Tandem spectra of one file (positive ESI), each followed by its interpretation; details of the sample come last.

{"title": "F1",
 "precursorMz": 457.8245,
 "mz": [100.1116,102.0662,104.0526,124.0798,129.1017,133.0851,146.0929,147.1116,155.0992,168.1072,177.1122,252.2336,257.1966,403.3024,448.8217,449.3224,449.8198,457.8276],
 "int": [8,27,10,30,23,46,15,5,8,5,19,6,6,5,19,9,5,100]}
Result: Low-mass fragments fit 100.1116 C6H14N+. Formula: undetermined. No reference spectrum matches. Observed at 6.8 min.

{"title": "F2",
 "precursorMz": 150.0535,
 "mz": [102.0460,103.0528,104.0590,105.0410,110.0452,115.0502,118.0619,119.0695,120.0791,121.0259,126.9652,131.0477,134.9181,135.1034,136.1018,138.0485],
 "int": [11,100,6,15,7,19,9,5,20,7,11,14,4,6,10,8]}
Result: Tentative composition C8H8NO2+. Observed at 10.5 min.

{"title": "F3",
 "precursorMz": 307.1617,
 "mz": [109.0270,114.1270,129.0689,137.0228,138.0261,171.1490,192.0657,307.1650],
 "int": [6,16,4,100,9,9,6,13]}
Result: Low-mass fragments fit 114.1270 C7H16N+. Candidate ion formulas, none certain: C16H23N2O4+ (85% of fragment height). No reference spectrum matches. Observed at 8.1 min.

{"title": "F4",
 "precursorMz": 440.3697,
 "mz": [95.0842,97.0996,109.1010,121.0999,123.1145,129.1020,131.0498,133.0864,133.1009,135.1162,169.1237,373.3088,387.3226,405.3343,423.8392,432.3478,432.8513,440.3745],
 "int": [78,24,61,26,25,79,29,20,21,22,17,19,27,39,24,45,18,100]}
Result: Precursor loses H2O + NH3 to 405.3343. Low-mass fragments fit 97.0996 C7H13+. Formula: undetermined. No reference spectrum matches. Observed at 7.9 min.

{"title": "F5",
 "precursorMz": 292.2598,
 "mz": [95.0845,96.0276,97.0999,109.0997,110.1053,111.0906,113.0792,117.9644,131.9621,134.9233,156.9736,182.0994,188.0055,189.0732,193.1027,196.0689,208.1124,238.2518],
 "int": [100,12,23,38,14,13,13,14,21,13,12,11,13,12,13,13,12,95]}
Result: Tentative composition C19H34NO+. Another ion of the same compound would help confirm this. Observed at 10.8 min.
Peak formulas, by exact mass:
m/z 238.2518 C16H32N+ (C3H2O lost)
m/z 109.0997 C8H13+
m/z 97.0999 C7H13+
m/z 95.0845 C7H11+

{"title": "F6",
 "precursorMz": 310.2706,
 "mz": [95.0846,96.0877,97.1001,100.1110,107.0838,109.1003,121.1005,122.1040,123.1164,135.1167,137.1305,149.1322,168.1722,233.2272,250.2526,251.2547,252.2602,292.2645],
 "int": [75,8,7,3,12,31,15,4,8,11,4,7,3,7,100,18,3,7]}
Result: Tentative composition C19H36NO2+. Observed at 10.7 min.
Peak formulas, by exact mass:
m/z 292.2645 C19H34NO+ (H2O lost)
m/z 250.2526 C17H32N+ (C2H4O2 lost)
m/z 233.2272 C17H29+ (C2H7NO2 lost)
m/z 149.1322 C11H17+
m/z 135.1167 C10H15+
m/z 123.1164 C9H15+
m/z 121.1005 C9H13+
m/z 109.1003 C8H13+
m/z 107.0838 C8H11+
m/z 97.1001 C7H13+
m/z 95.0846 C7H11+

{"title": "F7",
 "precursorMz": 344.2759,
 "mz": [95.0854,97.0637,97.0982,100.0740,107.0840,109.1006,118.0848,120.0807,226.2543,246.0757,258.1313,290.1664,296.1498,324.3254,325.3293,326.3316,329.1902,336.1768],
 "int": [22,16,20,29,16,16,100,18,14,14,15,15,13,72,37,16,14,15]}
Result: Tentative composition C19H38NO4+. Much of the strong signal is not assigned to this ion. Observed at 10.6 min.

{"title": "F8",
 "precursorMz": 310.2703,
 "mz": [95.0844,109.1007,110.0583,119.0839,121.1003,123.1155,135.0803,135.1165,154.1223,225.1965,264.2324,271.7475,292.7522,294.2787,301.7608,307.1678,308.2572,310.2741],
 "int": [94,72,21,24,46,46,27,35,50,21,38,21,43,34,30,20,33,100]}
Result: Tentative composition C19H36NO2+. Observed at 9.1 min.
Peak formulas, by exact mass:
m/z 310.2741 precursor
m/z 264.2324 C17H30NO+ (C2H6O lost)
m/z 154.1223 C9H16NO+
m/z 135.1165 C10H15+
m/z 135.0803 C9H11O+
m/z 123.1155 C9H15+
m/z 121.1003 C9H13+
m/z 119.0839 C9H11+
m/z 110.0583 C6H8NO+
m/z 109.1007 C8H13+
m/z 95.0844 C7H11+

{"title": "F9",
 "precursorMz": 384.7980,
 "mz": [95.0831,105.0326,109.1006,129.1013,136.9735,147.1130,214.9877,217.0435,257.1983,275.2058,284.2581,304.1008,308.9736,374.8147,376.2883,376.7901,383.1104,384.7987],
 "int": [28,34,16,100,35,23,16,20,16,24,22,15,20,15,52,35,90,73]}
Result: Formula: undetermined. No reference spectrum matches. Observed at 7.6 min.

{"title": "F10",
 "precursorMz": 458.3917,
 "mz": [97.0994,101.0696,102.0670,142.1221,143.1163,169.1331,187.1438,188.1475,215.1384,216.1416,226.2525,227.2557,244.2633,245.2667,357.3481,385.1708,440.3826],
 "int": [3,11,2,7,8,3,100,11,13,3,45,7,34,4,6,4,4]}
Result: Low-mass fragments fit 101.0696 C4H9N2O+. Candidate ion formulas, none certain: C25H52N3O4+ (81% of fragment height). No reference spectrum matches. Observed at 9.7 min.

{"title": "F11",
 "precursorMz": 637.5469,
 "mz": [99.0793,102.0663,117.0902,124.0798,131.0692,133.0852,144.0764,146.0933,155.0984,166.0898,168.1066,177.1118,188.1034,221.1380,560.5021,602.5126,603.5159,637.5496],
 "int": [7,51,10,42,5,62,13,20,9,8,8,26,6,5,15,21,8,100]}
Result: Tentative composition C38H73N2O5+. Observed at 8.8 min.
Peak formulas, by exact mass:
m/z 637.5496 precursor
m/z 602.5126 C38H68NO4+ (H2O + NH3 lost)
m/z 560.5021 C36H66NO3+ (C2H7NO2 lost)
m/z 131.0692 C6H11O3+
m/z 117.0902 C6H13O2+
m/z 99.0793 C6H11O+

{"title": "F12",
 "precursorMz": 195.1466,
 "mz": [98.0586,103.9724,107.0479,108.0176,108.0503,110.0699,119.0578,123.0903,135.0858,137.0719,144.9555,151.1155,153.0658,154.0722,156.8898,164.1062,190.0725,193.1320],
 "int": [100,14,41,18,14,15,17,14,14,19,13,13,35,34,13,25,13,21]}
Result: Precursor loses CH5N to 164.1062. Formula: undetermined. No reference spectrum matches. Observed at 12.1 min.

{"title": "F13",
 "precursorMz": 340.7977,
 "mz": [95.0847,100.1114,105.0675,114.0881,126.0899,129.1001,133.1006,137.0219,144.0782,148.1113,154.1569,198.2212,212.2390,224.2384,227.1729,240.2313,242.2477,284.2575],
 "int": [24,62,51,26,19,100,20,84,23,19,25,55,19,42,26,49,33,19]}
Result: Low-mass fragments fit 100.1114 C6H14N+. Formula: undetermined. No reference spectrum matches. Observed at 8.5 min.

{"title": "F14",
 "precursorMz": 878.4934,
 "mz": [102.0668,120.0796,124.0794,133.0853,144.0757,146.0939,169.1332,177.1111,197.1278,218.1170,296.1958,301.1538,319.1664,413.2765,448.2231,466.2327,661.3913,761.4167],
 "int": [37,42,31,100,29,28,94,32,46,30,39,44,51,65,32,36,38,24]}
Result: C46H68N7O10+; most likely C46H67N7O10 as [M+H]+. No structure assigned. Observed at 8.6 min.
Peak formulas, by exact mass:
m/z 218.1170 C13H16NO2+
m/z 197.1278 C10H17N2O2+
m/z 169.1332 C9H17N2O+
m/z 146.0939 C10H12N+
m/z 144.0757 C5H10N3O2+
m/z 120.0796 C8H10N+

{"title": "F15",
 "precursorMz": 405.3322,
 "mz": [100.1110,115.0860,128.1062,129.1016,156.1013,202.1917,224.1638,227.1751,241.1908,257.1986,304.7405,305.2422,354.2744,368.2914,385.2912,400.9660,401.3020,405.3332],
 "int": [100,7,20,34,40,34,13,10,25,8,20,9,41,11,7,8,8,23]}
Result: Low-mass fragments fit 115.0860 C5H11N2O+, 100.1110 C6H14N+. Formula: undetermined. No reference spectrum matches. Observed at 6.6 min.

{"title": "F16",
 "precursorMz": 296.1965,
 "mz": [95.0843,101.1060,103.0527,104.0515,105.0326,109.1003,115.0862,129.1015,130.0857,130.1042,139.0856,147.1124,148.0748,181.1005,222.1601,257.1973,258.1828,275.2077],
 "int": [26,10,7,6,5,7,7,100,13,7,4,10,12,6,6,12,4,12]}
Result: Low-mass fragments fit 115.0862 C5H11N2O+, 101.1060 C5H13N2+. Formula: undetermined. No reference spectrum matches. Observed at 6.9 min.

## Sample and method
Source: Photorhabdus or Xenorhabdus
Mass spectrometer: impact
Preparation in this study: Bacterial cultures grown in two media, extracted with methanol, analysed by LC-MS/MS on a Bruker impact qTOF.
Material: bacterial culture extract
Extract: methanol
Method: Bruker impact qTOF LC-MS/MS
Data set: PhotoXeno Thai screen
Accession: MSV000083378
